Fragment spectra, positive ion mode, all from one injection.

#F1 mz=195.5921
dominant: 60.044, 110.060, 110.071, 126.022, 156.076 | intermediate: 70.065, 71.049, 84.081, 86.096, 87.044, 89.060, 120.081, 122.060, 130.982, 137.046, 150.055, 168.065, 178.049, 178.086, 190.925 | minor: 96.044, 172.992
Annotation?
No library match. No formula scored well. Retention time: 63 s.

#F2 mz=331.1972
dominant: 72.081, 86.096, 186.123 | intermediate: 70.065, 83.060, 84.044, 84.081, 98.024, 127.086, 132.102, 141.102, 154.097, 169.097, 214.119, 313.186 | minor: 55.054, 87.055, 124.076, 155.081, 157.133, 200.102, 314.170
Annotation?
[M+H]+ of C14H26N4O5; a weak lead is Asn-Val-Val, CC(C)C(NC(=O)C(NC(=O)C(N)CC(N)=O)C(C)C)C(=O)O or something close to it. Likely class: Polypeptides. Confidence 0.51. Retention time: 178 s.
Ranked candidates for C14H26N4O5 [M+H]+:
  Asn-Val-Val, CC(C)C(NC(=O)C(NC(=O)C(N)CC(N)=O)C(C)C)C(=O)O 35%
  Gln-Ala-Leu, CC(C)CC(NC(=O)C(C)NC(=O)C(N)CCC(N)=O)C(=O)O 4%
  something else 61%
Annotated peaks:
  m/z 314.170 C14H24N3O5+ (loss of NH3)
  m/z 313.186 C14H25N4O4+ (loss of H2O)
  m/z 214.119 C9H16N3O3+
  m/z 200.102 C8H14N3O3+
  m/z 186.123 C8H16N3O2+
  m/z 169.097 C8H13N2O2+
  m/z 157.133 C8H17N2O+
  m/z 155.081 C7H11N2O2+
  m/z 154.097 C7H12N3O+
  m/z 141.102 C7H13N2O+
  m/z 132.102 C6H14NO2+
  m/z 127.086 C6H11N2O+
  m/z 124.076 C7H10NO+
  m/z 98.024 C4H4NO2+
  m/z 87.055 C3H7N2O+
  m/z 86.096 C5H12N+
  m/z 84.081 C5H10N+
  m/z 84.044 C4H6NO+
  m/z 83.060 C4H7N2+
  m/z 72.081 C4H10N+
  m/z 70.065 C4H8N+
  m/z 55.054 C4H7+

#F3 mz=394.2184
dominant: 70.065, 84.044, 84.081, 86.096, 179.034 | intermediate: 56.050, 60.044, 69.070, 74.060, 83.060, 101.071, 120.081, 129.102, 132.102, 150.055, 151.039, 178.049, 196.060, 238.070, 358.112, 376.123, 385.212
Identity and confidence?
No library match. No formula scored well. Fragments with one fitting formula: 132.102 C6H14NO2+, 129.102 C6H13N2O+, 120.081 C8H10N+, 101.071 C4H9N2O+, 86.096 C5H12N+, 84.081 C5H10N+, 84.044 C4H6NO+, 83.060 C4H7N2+, 74.060 C3H8NO+, 70.065 C4H8N+, 69.070 C5H9+, 60.044 C2H6NO+, 56.050 C3H6N+. Retention time: 182 s.

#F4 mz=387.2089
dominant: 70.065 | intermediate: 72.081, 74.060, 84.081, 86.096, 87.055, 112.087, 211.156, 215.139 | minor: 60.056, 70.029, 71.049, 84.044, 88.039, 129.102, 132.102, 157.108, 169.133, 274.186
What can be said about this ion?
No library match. No formula scored well. Fragments with one fitting formula: 169.133 C9H17N2O+, 132.102 C6H14NO2+, 129.102 C6H13N2O+, 112.087 C5H10N3+, 87.055 C3H7N2O+, 86.096 C5H12N+, 84.081 C5H10N+, 74.060 C3H8NO+, 72.081 C4H10N+, 70.065 C4H8N+, 70.029 C3H4NO+. Retention time: 182 s.

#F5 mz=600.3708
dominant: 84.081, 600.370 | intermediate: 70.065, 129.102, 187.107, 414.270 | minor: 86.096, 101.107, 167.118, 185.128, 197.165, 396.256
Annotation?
Likely formula C27H49N7O8 ([M+H]+, ion C27H50N7O8+). Likely class: Carboxylic acids and derivatives. Confidence 0.88. Retention time: 191 s.
Annotated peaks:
  m/z 600.370 C27H50N7O8+ (precursor)
  m/z 414.270 C19H36N5O5+
  m/z 396.256 C14H34N7O6+
  m/z 197.165 C11H21N2O+
  m/z 187.107 C8H15N2O3+
  m/z 185.128 C9H17N2O2+
  m/z 167.118 C9H15N2O+
  m/z 129.102 C6H13N2O+
  m/z 101.107 C5H13N2+
  m/z 86.096 C5H12N+
  m/z 84.081 C5H10N+
  m/z 70.065 C4H8N+

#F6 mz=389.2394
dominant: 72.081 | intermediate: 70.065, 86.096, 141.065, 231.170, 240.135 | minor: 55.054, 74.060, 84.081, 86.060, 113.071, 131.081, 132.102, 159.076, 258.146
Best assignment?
Likely formula C17H32N4O6 ([M+H]+, ion C17H33N4O6+). Likely class: Polypeptides. This scan alone may not settle the call. Confidence 0.91. Retention time: 220 s.
Ranked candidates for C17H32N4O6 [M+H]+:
  CC(C)CC(NC(=O)C(NC(=O)CN)C(C)O)C(=O)NC(C(=O)O)C(C)C (in silico) 15%
  something else 85%
Annotated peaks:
  m/z 240.135 C11H18N3O3+
  m/z 231.170 C11H23N2O3+
  m/z 159.076 C6H11N2O3+
  m/z 141.065 C6H9N2O2+
  m/z 132.102 C6H14NO2+
  m/z 131.081 C5H11N2O2+
  m/z 113.071 C5H9N2O+
  m/z 86.096 C5H12N+
  m/z 86.060 C4H8NO+
  m/z 84.081 C5H10N+
  m/z 74.060 C3H8NO+
  m/z 72.081 C4H10N+
  m/z 70.065 C4H8N+
  m/z 55.054 C4H7+

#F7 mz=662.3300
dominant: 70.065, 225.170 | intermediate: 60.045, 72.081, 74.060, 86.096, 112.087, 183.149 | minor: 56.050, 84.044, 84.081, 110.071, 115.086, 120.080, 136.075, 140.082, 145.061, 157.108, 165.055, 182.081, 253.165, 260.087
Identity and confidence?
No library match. No formula scored well. Fragments with one fitting formula: 157.108 C6H13N4O+, 145.061 C5H9N2O3+, 140.082 C6H10N3O+, 136.075 C8H10NO+, 120.080 C8H10N+, 115.086 C5H11N2O+, 112.087 C5H10N3+, 110.071 C5H8N3+, 86.096 C5H12N+, 84.081 C5H10N+, 84.044 C4H6NO+, 74.060 C3H8NO+, 72.081 C4H10N+, 70.065 C4H8N+, 60.045 C2H6NO+, 56.050 C3H6N+. Retention time: 230 s.

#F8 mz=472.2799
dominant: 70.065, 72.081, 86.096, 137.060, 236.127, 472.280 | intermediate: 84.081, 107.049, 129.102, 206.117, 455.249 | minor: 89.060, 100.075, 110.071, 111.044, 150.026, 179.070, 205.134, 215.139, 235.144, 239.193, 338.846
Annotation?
Likely formula C26H37N3O5 ([M+H]+, ion C26H38N3O5+). Likely class: Phenols. This scan alone may not settle the call. Confidence 0.85. Retention time: 236 s.
Ranked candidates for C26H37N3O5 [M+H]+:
  COc1cc(CCC(=O)NCCCN(CCCCN)C(=O)CCc2ccc(O)cc2)ccc1O (in silico) 10%
  COc1cc(CCC(=O)N(CCCCN)CCCNC(=O)CCc2ccc(O)cc2)ccc1O (in silico) 4%
  something else 86%
Annotated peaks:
  m/z 472.280 C26H38N3O5+ (precursor)
  m/z 236.127 C13H18NO3+
  m/z 235.144 C13H19N2O2+
  m/z 215.139 C10H19N2O3+
  m/z 206.117 C12H16NO2+
  m/z 205.134 C12H17N2O+
  m/z 179.070 C10H11O3+
  m/z 137.060 C8H9O2+
  m/z 129.102 C6H13N2O+
  m/z 111.044 C6H7O2+
  m/z 110.071 C5H8N3+
  m/z 107.049 C7H7O+
  m/z 100.075 C5H10NO+
  m/z 86.096 C5H12N+
  m/z 84.081 C5H10N+
  m/z 72.081 C4H10N+
  m/z 70.065 C4H8N+

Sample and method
Source: Mus musculus
MS platform: Q Exactive
Preparation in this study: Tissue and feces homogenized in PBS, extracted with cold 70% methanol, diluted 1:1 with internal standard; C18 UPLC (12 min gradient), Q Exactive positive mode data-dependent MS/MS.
Sample metadata: material: feces; extract: 70% methanol
Study: BAAT knockout mouse metabolome
